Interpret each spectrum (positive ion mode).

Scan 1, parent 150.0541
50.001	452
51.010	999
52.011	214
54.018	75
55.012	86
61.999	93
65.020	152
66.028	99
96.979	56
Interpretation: Tentative composition C8H8NO2+. Another ion of the same compound would help confirm this. RT = 1.5 min.
Assigned peaks: m/z 50.001 C3N+

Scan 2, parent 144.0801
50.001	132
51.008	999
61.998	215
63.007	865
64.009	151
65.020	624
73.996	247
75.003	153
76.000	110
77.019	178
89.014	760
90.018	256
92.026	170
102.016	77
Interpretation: Composition C10H10N+; not identified further. A better scan would help confirm this. Much of the strong signal is not assigned to this ion. RT = 1.5 min

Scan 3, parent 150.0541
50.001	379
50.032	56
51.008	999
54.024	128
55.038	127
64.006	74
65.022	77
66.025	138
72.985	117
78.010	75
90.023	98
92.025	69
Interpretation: Tentative composition C8H8NO2+. Another ion of the same compound would help confirm this. Much of the strong signal is not assigned to this ion. RT = 1.5 min

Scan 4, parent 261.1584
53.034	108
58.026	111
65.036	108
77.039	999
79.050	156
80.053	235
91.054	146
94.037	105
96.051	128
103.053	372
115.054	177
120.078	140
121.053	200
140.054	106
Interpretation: Tentative composition C15H21N2O2+. RT = 1.5 min.
Possible structures for C15H20N2O2 [M+H]+ (probability): 19% tert-butyl N-[(2S)-1-cyano-3-phenylpropan-2-yl]carbamate, CC(C)(C)OC(=O)NC(CC#N)Cc1ccccc1 | 81% not listed
Assigned peaks: m/z 77.039 C6H5+ | m/z 91.054 C7H7+ | m/z 103.053 C8H7+ | m/z 115.054 C9H7+

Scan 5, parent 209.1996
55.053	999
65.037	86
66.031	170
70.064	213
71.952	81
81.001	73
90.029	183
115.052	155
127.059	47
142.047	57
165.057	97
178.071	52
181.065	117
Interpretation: Composition C13H25N2+; not identified further. A better scan would help confirm this. RT = 1.6 min.
Assigned peaks: m/z 55.053 C4H7+ | m/z 65.037 C5H5+ | m/z 70.064 C4H8N+

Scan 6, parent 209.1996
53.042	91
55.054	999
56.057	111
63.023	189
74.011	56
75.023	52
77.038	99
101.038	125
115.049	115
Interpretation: Tentative composition C13H25N2+. RT = 1.6 min.
Possible structures for C13H24N2 [M+H]+ (probability): 13% N,N'-dicyclohexylmethanimidamide, C(=NC1CCCCC1)NC1CCCCC1 | 87% not listed
Assigned peaks: m/z 55.054 C4H7+ | m/z 63.023 C5H3+ | m/z 77.038 C6H5+

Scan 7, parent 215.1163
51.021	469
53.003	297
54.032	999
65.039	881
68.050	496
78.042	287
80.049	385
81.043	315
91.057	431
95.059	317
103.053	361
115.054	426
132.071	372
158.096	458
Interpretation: C13H15N2O+; most likely C13H14N2O as [M+H]+. No structure assigned. A better scan would help confirm this. RT = 1.6 min.
Assigned peaks: m/z 53.003 C3HO+ | m/z 54.032 C3H4N+ | m/z 65.039 C5H5+ | m/z 68.050 C4H6N+ | m/z 80.049 C5H6N+ | m/z 81.043 C4H5N2+ | m/z 95.059 C5H7N2+ | m/z 103.053 C8H7+ | m/z 115.054 C9H7+ | m/z 158.096 C11H12N+

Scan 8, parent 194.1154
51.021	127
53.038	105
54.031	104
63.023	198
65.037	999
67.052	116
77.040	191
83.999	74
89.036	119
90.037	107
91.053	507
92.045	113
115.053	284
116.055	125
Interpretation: Tentative composition C11H16NO2+. RT = 1.6 min.
Assigned peaks: m/z 51.021 C4H3+ | m/z 53.038 C4H5+ | m/z 63.023 C5H3+ | m/z 65.037 C5H5+ | m/z 77.040 C6H5+ | m/z 91.053 C7H7+ | m/z 115.053 C9H7+

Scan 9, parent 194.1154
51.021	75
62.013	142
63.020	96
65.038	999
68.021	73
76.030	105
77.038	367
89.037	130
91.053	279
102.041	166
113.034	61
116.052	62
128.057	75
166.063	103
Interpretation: Tentative composition C11H16NO2+. RT = 1.6 min.
Assigned peaks: m/z 51.021 C4H3+ | m/z 65.038 C5H5+ | m/z 77.038 C6H5+ | m/z 89.037 C7H5+ | m/z 91.053 C7H7+

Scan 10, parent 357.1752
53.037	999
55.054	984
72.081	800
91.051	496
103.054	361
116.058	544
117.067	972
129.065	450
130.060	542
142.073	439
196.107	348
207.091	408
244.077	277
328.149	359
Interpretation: C15H25N4O6+; most likely C15H24N4O6 as [M+H]+. No structure assigned. RT = 1.7 min.
Possible structures for C15H24N4O6 [M+H]+ (probability): 49% Valopicitabine, CC(C)C(N)C(=O)OC1C(CO)OC(n2ccc(=N)nc2O)C1(C)O | 51% not listed
Assigned peaks: m/z 53.037 C4H5+ | m/z 55.054 C4H7+ | m/z 72.081 C4H10N+ | m/z 91.051 C2H7N2O2+ | m/z 103.054 C8H7+ | m/z 117.067 C4H9N2O2+ | m/z 129.065 C5H9N2O2+ | m/z 130.060 C4H8N3O2+ | m/z 196.107 C9H14N3O2+ | m/z 207.091 C14H11N2+ | m/z 328.149 C14H22N3O6+

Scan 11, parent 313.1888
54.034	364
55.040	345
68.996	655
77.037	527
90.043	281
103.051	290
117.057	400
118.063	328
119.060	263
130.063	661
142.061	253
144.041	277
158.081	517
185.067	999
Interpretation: Tentative composition C19H25N2O2+. A better scan would help confirm this. RT = 1.7 min

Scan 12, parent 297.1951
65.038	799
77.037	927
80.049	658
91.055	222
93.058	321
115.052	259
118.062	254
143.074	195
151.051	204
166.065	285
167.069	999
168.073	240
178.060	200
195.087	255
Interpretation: Tentative composition C19H25N2O+. A better scan would help confirm this. RT = 1.7 min

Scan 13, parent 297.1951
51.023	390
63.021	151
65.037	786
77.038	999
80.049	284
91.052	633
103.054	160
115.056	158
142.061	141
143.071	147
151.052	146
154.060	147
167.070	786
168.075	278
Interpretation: Tentative composition C19H25N2O+. A better scan would help confirm this. RT = 1.7 min

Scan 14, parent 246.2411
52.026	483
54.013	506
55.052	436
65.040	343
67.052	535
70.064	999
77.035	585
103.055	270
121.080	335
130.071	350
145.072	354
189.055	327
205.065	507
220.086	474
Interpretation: Tentative composition C14H32NO2+. A better scan would help confirm this. Much of the strong signal is not assigned to this ion. RT = 1.7 min

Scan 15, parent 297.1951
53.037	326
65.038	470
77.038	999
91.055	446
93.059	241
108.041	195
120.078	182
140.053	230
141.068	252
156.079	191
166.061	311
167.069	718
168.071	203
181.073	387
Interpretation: Tentative composition C19H25N2O+. A better scan would help confirm this. Much of the strong signal is not assigned to this ion. RT = 1.7 min

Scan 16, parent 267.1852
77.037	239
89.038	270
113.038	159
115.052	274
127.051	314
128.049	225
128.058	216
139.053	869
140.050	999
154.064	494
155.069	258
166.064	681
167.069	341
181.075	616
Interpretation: Reads as calcium adduct ion (CaC14H29NO+). RT = 1.8 min

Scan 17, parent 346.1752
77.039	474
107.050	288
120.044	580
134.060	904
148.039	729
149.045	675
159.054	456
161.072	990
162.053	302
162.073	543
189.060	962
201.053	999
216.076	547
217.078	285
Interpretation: C18H24N3O4+; most likely C18H23N3O4 as [M+H]+. No structure assigned. RT = 1.8 min.
Assigned peaks: m/z 77.039 C6H5+ | m/z 107.050 C7H7O+ | m/z 120.044 C7H6NO+ | m/z 134.060 C8H8NO+ | m/z 148.039 C8H6NO2+ | m/z 159.054 C9H7N2O+ | m/z 161.072 C9H9N2O+ | m/z 162.053 C9H8NO2+ | m/z 201.053 C12H9O3+ | m/z 216.076 C11H10N3O2+

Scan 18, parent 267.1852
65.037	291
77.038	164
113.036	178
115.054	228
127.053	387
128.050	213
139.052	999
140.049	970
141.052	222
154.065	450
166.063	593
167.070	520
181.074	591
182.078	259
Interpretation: Reads as calcium adduct ion (CaC14H29NO+). RT = 1.8 min

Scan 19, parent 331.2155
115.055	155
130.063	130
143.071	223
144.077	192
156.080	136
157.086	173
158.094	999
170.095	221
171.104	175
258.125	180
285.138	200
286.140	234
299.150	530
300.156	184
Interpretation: Tentatively CN1C(=CC2=[N+](C)c3ccccc3C2(C)C)C(C)(C)c2ccccc21 (C23H27N2, [M]+). RT = 1.8 min.
Possible structures for C23H27N2 [M]+ (probability): 59% CN1C(=CC2=[N+](C)c3ccccc3C2(C)C)C(C)(C)c2ccccc21 | 41% not listed
Assigned peaks: m/z 115.055 C9H7+ | m/z 156.080 C11H10N+ | m/z 158.094 C11H12N+ | m/z 170.095 C12H12N+ | m/z 258.125 C19H16N+

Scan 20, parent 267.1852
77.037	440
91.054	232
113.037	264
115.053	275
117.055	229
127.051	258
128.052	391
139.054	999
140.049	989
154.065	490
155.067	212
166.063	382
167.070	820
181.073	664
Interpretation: Reads as calcium adduct ion (CaC14H29NO+). RT = 1.8 min

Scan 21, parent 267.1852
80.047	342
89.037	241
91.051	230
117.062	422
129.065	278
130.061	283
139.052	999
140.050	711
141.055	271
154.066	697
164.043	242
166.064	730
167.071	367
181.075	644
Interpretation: Reads as calcium adduct ion (CaC14H29NO+). RT = 1.8 min

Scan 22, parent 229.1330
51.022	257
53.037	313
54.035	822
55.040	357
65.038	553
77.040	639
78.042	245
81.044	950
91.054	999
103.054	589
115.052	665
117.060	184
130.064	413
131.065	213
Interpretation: C14H17N2O+; most likely C14H16N2O as [M+H]+. No structure assigned. RT = 1.8 min.
Possible structures for C14H16N2O [M+H]+ (probability): 14% 1-(3-cyclopropylimidazol-4-yl)-2-phenylethanol, OC(Cc1ccccc1)c1cncn1C1CC1 | 86% not listed
Assigned peaks: m/z 51.022 C4H3+ | m/z 53.037 C4H5+ | m/z 54.035 C3H4N+ | m/z 65.038 C5H5+ | m/z 77.040 C6H5+ | m/z 81.044 C4H5N2+ | m/z 91.054 C7H7+ | m/z 103.054 C8H7+ | m/z 130.064 C9H8N+

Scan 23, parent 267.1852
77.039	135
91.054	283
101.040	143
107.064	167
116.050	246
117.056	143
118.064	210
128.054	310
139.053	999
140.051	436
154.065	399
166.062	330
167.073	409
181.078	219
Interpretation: Reads as calcium adduct ion (CaC14H29NO+). RT = 1.8 min

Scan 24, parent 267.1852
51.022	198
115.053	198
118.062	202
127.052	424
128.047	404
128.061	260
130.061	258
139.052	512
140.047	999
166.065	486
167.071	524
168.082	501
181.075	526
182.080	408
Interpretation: Tentative composition C18H23N2+. RT = 1.8 min.
Possible structures for C18H22N2 [M+H]+ (probability): 43% CC(C)CC(C)N=C1C=CC(=Nc2ccccc2)C=C1 | 6% 1-N-hexyl-4-N-phenylcyclohexa-2,5-diene-1,4-diimine, CCCCCCN=C1C=CC(=Nc2ccccc2)C=C1 | 51% not listed
Assigned peaks: m/z 51.022 C4H3+ | m/z 115.053 C9H7+ | m/z 127.052 C10H7+ | m/z 139.052 C11H7+ | m/z 140.047 C10H6N+ | m/z 166.065 C12H8N+ | m/z 181.075 C12H9N2+

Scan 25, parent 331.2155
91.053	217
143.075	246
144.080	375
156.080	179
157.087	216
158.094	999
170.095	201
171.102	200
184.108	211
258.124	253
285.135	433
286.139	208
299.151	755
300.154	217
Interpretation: Tentatively CN1C(=CC2=[N+](C)c3ccccc3C2(C)C)C(C)(C)c2ccccc21 (C23H27N2, [M]+). Much of the strong signal is not assigned to this ion. RT = 1.8 min

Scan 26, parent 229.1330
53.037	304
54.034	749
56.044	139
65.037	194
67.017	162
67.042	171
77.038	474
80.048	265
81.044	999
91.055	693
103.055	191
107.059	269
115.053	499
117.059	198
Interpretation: C14H17N2O+; most likely C14H16N2O as [M+H]+. No structure assigned. RT = 1.8 min.
Possible structures for C14H16N2O [M+H]+ (probability): 14% 1-(3-cyclopropylimidazol-4-yl)-2-phenylethanol, OC(Cc1ccccc1)c1cncn1C1CC1 | 86% not listed
Assigned peaks: m/z 53.037 C4H5+ | m/z 54.034 C3H4N+ | m/z 65.037 C5H5+ | m/z 67.017 C4H3O+ | m/z 77.038 C6H5+ | m/z 80.048 C5H6N+ | m/z 81.044 C4H5N2+ | m/z 91.055 C7H7+ | m/z 103.055 C8H7+ | m/z 107.059 C6H7N2+ | m/z 115.053 C9H7+

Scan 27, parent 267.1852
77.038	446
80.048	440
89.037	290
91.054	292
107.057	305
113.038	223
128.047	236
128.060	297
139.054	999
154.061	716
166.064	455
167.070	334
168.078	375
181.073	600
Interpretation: Reads as calcium adduct ion (CaC14H29NO+). RT = 1.8 min

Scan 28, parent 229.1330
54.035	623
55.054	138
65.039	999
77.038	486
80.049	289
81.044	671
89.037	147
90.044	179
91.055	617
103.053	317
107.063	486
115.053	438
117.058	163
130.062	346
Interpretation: C14H17N2O+; most likely C14H16N2O as [M+H]+. No structure assigned. RT = 1.8 min.
Possible structures for C14H16N2O [M+H]+ (probability): 14% 1-(3-cyclopropylimidazol-4-yl)-2-phenylethanol, OC(Cc1ccccc1)c1cncn1C1CC1 | 86% not listed
Assigned peaks: m/z 54.035 C3H4N+ | m/z 55.054 C4H7+ | m/z 65.039 C5H5+ | m/z 77.038 C6H5+ | m/z 80.049 C5H6N+ | m/z 81.044 C4H5N2+ | m/z 89.037 C7H5+ | m/z 91.055 C7H7+ | m/z 103.053 C8H7+ | m/z 115.053 C9H7+

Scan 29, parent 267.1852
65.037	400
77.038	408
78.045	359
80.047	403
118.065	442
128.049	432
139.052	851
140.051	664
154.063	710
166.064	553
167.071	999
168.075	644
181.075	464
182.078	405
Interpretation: Reads as calcium adduct ion (CaC14H29NO+). RT = 1.8 min

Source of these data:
Organism or sample type: Antarctic bacteria
MS platform: Agilent QTOF
Study design: Antarctic bacterial strains were grown in several culture media and exposed to elicitors (sodium nitroprusside, lipopolysaccharide, coculture) to activate silent secondary metabolite production. Ethyl acetate extracts were profiled by LC-QTOF-MS/MS and molecular networking, with uninoculated media as controls.
Preparation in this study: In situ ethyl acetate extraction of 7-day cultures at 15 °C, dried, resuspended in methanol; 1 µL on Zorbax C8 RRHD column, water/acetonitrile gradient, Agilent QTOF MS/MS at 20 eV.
Sample metadata: medium: YES
Title: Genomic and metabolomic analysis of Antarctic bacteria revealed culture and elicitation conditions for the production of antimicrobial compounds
